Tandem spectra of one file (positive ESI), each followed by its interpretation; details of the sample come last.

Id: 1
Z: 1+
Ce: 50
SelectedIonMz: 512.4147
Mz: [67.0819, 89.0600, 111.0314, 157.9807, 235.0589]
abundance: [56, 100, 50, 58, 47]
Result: Tentative composition C26H58NO8+. Eluted at 3.6 min.

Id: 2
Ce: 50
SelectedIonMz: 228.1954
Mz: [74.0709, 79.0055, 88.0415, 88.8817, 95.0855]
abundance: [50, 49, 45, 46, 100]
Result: Ion formula C13H26NO2+; adduct and structure open. Eluted at 3.6 min.

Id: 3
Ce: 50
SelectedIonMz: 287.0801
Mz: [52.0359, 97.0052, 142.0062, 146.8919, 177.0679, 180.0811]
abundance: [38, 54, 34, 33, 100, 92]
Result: Tentative composition C9H21O6P2+. This scan alone may not settle the call. Eluted at 3.6 min.

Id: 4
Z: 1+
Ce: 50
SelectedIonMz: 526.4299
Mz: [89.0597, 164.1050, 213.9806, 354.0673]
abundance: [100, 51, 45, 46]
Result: Tentative composition C27H60NO8+. This scan alone may not settle the call. Confidence 0.71. Eluted at 3.6 min.

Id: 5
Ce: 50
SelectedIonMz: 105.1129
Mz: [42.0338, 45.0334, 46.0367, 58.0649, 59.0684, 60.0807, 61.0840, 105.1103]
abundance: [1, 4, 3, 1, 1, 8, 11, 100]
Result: By mass alone: 60.0807 C3H10N+, 58.0649 C3H8N+. Eluted at 3.6 min.

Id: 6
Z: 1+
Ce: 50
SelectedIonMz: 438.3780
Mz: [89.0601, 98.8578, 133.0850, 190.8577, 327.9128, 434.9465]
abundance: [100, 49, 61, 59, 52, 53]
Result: Tentative composition C23H52NO6+. Much of the strong signal is not assigned to this ion. Eluted at 3.6 min.

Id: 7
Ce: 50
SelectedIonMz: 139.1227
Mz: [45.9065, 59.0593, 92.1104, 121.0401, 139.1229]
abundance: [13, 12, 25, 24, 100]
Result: Tentative composition C8H15N2+. Eluted at 3.6 min.

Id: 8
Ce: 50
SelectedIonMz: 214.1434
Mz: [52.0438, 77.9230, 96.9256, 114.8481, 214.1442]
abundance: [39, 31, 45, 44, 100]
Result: Tentative composition C11H20NO3+. Much of the strong signal is not assigned to this ion. Eluted at 3.6 min.

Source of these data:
Organism or sample type: Homo sapiens (uninfected)
Acquired on: Thermo Orbitrap Exploris 240
Sample metadata: time: 12 h; material: red blood cells; health: uninfected; treatment: vehicle (DMSO); chromatography: HILIC; Atlantis Premier BEH Z-HILIC (100 x 2.1mm, 1.7um)
Data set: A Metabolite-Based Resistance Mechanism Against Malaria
